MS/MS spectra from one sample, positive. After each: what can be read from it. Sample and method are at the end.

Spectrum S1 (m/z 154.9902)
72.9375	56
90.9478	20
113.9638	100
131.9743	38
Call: Likely inorganic or metal-containing ion. (p = 0.80). Retention 3 s.

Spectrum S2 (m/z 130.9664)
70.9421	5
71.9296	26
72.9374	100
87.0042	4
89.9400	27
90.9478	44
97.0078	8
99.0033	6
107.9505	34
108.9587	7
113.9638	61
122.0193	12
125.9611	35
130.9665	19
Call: Likely inorganic or metal-containing ion. (p = 0.80). Retention 4 s.

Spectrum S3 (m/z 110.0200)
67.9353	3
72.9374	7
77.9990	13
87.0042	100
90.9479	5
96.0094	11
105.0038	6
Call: Reads as magnesium adduct ion (MgC2H4N3O+). (p = 0.92). Retention 9 s.

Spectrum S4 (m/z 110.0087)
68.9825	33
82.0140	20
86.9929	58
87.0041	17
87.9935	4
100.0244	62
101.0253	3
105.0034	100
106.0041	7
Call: Reads as magnesium adduct ion (MgC3H4NO2+). (p = 0.96). Retention 13 s.

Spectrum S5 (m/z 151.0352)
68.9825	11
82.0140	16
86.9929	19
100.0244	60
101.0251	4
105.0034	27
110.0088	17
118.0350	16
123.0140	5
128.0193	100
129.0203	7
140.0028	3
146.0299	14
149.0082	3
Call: Reads as magnesium adduct ion (MgC5H7N2O2+). (p = 0.79). Retention 14 s.

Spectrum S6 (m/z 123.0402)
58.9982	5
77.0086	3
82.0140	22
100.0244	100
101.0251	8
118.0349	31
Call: Reads as magnesium adduct ion (MgC4H7N2O+). (p = 0.89). Retention 14 s.

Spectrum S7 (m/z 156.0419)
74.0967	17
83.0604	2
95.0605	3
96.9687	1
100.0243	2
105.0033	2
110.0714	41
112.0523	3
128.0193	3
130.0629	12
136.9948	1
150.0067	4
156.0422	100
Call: Likely inorganic or metal-containing ion. This scan alone may not settle the call. (p = 0.78). Retention 14 s.

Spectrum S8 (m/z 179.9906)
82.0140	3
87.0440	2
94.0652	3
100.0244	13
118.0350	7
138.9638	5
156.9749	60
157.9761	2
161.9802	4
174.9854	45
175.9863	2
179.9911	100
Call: Likely inorganic or metal-containing ion. (p = 0.80). Retention 16 s.

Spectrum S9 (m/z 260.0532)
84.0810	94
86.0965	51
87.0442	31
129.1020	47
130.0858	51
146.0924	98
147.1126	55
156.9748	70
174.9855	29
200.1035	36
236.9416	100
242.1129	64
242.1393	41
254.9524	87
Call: Ion formula probably C8H15KNO6+. This ion alone may not settle the call. Retention 18 s.

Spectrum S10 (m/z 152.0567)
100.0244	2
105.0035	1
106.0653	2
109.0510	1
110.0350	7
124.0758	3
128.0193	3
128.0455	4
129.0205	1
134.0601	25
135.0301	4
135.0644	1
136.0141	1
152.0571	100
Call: Composition C5H6N5O+; not identified further. Retention 19 s.

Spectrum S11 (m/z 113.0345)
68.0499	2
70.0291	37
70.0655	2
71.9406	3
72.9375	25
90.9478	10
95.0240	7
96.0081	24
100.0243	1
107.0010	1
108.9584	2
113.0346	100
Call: Likely Uracil, O=c1cc[nH]c(=O)[nH]1 (C4H4N2O2, [M+H]+). (p = 0.78). Retention 22 s.
Candidates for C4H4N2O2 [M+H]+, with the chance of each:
  Uracil, O=c1cc[nH]c(=O)[nH]1 78%
  other 22%
Peak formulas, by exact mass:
  70.0291 = C3H4NO+
  95.0240 = C4H3N2O+
  96.0081 = C4H2NO2+
  113.0346 = C4H5N2O2+ precursor

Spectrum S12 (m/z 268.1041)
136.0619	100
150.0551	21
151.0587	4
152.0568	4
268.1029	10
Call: Likely Adenosine, Nc1ncnc2c1ncn2C1OC(CO)C(O)C1O (C10H13N5O4, [M+H]+). Likely class: Purine nucleosides. (p = 0.76). Retention 22 s.
Candidates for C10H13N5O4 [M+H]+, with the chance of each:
  Adenosine, Nc1ncnc2c1ncn2C1OC(CO)C(O)C1O 76%
  other 24%
Peak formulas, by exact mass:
  136.0619 = C5H6N5+ protonated adenine
  150.0551 = C8H8NO2+
  268.1029 = C10H14N5O4+ precursor

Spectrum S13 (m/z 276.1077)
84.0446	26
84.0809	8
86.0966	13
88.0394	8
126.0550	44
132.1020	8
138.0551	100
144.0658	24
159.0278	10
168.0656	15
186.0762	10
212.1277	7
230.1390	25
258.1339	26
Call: [M+H-H2O]+ of C11H19NO8; best candidate, uncertain: N-Acetylmuramic Acid, CC(=O)NC1C(O)OC(CO)C(O)C1OC(C)C(=O)O. Likely class: Organooxygen compounds. (p = 0.70). Retention 23 s.
Candidates, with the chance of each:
  N-Acetylmuramic Acid, CC(=O)NC1C(O)OC(CO)C(O)C1OC(C)C(=O)O as [M+H-H2O]+ 70%
  CC(O)=NC1C2OCC(O2)C(O)C1OC(C)C(=O)O as [M+H]+ 17%
  other 13%
Peak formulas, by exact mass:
  84.0446 = C4H6NO+
  84.0809 = C5H10N+
  86.0966 = C5H12N+
  88.0394 = C3H6NO2+
  126.0550 = C6H8NO2+
  132.1020 = C6H14NO2+
  138.0551 = C7H8NO2+
  144.0658 = C6H10NO3+
  168.0656 = C8H10NO3+
  186.0762 = C8H12NO4+

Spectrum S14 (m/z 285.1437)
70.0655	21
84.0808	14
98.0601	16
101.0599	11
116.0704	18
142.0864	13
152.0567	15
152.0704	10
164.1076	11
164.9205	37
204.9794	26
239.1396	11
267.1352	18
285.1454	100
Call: Ion formula probably C13H21N2O5+. This scan alone may not settle the call. (p = 0.74). Retention 28 s.
Peak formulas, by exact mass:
  70.0655 = C4H8N+
  84.0808 = C5H10N+
  98.0601 = C5H8NO+
  101.0599 = C5H9O2+
  116.0704 = C5H10NO2+
  142.0864 = C7H12NO2+
  152.0704 = C8H10NO2+
  164.1076 = C10H14NO+
  239.1396 = C12H19N2O3+
  285.1454 = C13H21N2O5+ precursor

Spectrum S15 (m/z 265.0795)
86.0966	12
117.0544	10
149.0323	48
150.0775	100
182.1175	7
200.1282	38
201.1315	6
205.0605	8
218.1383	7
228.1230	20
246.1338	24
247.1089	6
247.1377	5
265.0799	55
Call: Composition C10H14N2NaO5+; not identified further. Retention 29 s.

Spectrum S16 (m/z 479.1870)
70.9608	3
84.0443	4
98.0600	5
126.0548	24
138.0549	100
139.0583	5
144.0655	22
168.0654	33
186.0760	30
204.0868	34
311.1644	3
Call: Likely (NAG)(NAM)-None, CC(=O)NC1C(OC2C(CO)OC(O)C(NC(C)=O)C2OC(C)C(=O)O)OC(CO)C(O)C1O or a close isomer (C19H32N2O13, [M+H-H2O]+). Likely class: Organooxygen compounds. (p = 0.82). Retention 29 s.
Candidates, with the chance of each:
  (NAG)(NAM)-None, CC(=O)NC1C(OC2C(CO)OC(O)C(NC(C)=O)C2OC(C)C(=O)O)OC(CO)C(O)C1O as [M+H-H2O]+ 48%
  (NAG)(anNAM)-None, CC(=O)NC1C(OC2C3COC(O3)C(NC(C)=O)C2OC(C)C(=O)O)OC(CO)C(O)C1O as [M+H]+ 7%
  beta-MurNAc-(1->4)-GlcpNAc, CC(=O)NC1C(O)OC(CO)C(OC2OC(CO)C(O)C(OC(C)C(=O)O)C2NC(C)=O)C1O as [M+H-H2O]+ 7%
  CC(=O)NC1C(OC(=O)C(C)OC2C(O)C(CO)OC(O)C2NC(C)=O)OC(CO)C(O)C1O as [M+H-H2O]+ 3%
  other 35%
Peak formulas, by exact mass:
  84.0443 = C4H6NO+
  98.0600 = C5H8NO+
  126.0548 = C6H8NO2+
  138.0549 = C7H8NO2+
  144.0655 = C6H10NO3+
  168.0654 = C8H10NO3+
  186.0760 = C8H12NO4+
  204.0868 = C8H14NO5+

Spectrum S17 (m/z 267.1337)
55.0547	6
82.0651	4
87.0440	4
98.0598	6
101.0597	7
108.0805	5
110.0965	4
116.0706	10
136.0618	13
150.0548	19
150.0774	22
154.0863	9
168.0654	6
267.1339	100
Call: Ion formula probably C13H19N2O4+. (p = 0.59). Retention 32 s.
Peak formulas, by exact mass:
  55.0547 = C4H7+
  82.0651 = C5H8N+
  87.0440 = C4H7O2+
  98.0598 = C5H8NO+
  101.0597 = C5H9O2+
  108.0805 = C7H10N+
  110.0965 = C7H12N+
  116.0706 = C5H10NO2+
  150.0548 = C8H8NO2+
  154.0863 = C8H12NO2+
  168.0654 = C8H10NO3+
  267.1339 = C13H19N2O4+ precursor

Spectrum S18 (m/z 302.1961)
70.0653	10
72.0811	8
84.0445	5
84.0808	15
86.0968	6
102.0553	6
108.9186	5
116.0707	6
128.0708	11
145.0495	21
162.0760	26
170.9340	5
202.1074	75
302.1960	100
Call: [M+H]+ of C15H27NO5; best candidate, uncertain: CC1(C)CC(O)CC(C)(C)N1CCOC(=O)CCC(=O)O. (p = 0.70). Retention 32 s.
Candidates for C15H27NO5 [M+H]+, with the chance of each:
  CC1(C)CC(O)CC(C)(C)N1CCOC(=O)CCC(=O)O 70%
  other 30%
Peak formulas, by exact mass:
  70.0653 = C4H8N+
  72.0811 = C4H10N+
  84.0445 = C4H6NO+
  84.0808 = C5H10N+
  86.0968 = C5H12N+
  102.0553 = C4H8NO2+
  116.0707 = C5H10NO2+
  128.0708 = C6H10NO2+
  145.0495 = C6H9O4+
  162.0760 = C6H12NO4+
  202.1074 = C9H16NO4+
  302.1960 = C15H28NO5+ precursor

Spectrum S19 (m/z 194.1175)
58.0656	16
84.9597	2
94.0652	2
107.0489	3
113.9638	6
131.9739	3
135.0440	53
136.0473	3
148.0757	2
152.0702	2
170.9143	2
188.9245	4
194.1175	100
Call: [M]+ of C11H16NO2; best candidate, uncertain: (4-carboxyphenyl)methyl-trimethylazanium, C[N+](C)(C)Cc1ccc(C(=O)O)cc1. (p = 0.54). Retention 33 s.
Candidates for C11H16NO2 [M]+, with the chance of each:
  (4-carboxyphenyl)methyl-trimethylazanium, C[N+](C)(C)Cc1ccc(C(=O)O)cc1 54%
  (3-carboxyphenyl)methyl-trimethylazanium, C[N+](C)(C)Cc1cccc(C(=O)O)c1 6%
  other 40%
Peak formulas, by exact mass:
  58.0656 = C3H8N+
  94.0652 = C6H8N+
  107.0489 = C7H7O+
  135.0440 = C8H7O2+
  194.1175 = C11H16NO2+ precursor

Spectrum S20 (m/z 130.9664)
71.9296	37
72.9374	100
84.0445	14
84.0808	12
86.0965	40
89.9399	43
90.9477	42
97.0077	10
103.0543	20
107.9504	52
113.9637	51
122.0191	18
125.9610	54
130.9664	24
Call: Reads as iron adduct ion (FeC2H5NO2+). (p = 0.97). Retention 35 s.

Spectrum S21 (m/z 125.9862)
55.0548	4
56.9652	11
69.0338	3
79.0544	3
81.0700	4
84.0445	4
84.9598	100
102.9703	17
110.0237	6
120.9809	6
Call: Reads as calcium adduct ion (CaC3H4NO2+). (p = 0.65). Retention 36 s.

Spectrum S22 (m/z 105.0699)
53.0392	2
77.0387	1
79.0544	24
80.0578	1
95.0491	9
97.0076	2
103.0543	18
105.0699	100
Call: Composition C8H9+; not identified further. Retention 37 s.

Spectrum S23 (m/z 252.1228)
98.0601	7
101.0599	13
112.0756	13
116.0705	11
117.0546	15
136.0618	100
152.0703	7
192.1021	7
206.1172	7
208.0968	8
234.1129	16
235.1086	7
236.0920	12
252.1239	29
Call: C13H18NO4+; most likely C13H17NO4 as [M+H]+. No structure assigned. Retention 37 s.

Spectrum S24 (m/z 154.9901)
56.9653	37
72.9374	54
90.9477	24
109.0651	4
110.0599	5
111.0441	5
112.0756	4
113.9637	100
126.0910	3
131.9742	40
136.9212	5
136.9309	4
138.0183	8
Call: Likely inorganic or metal-containing ion. (p = 0.80). Retention 38 s.

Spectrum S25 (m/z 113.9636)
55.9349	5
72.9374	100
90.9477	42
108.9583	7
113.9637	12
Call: Likely inorganic or metal-containing ion. (p = 0.80). Retention 39 s.

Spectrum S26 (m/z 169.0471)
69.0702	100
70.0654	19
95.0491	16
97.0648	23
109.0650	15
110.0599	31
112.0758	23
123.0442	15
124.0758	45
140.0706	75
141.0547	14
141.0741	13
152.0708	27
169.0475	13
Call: Low-mass fragments fit 97.0648 C6H9O+, 69.0702 C5H9+. Retention 40 s.

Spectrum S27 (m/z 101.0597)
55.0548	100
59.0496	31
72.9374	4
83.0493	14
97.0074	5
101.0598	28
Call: [M+H]+ of C5H8O2; best candidate, uncertain: 5-valerolactone, O=C1CCCCO1. (p = 0.64). Retention 41 s.
Candidates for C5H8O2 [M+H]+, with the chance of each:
  5-valerolactone, O=C1CCCCO1 64%
  Gamma-Valerolactone, CC1CCC(=O)O1 5%
  other 31%
Peak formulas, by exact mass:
  55.0548 = C4H7+
  59.0496 = C3H7O+
  83.0493 = C5H7O+
  101.0598 = C5H9O2+ precursor

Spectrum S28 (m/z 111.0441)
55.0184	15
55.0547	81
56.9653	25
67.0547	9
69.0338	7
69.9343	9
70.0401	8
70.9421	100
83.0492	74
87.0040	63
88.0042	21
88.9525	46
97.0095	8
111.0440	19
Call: Composition C6H7O2+; not identified further. Retention 41 s.

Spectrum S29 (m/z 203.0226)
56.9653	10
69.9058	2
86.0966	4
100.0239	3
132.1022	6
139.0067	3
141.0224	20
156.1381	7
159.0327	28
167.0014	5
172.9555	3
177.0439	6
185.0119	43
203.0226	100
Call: Reads as calcium adduct ion (CaC6H11O5+). (p = 0.80). Retention 42 s.

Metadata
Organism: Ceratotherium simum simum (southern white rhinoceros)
Instrument: Q Exactive
Run details: setting: zoo; sex: female; health: healthy; extract: methanol-water (1:1); material: feces; latitude and longitude as deposited: 32.88 N, 117.23 W; method: C18 reverse phase, positive ESI, Q Exactive
Data set: SD Zoo - Rhino fecal samples 2019
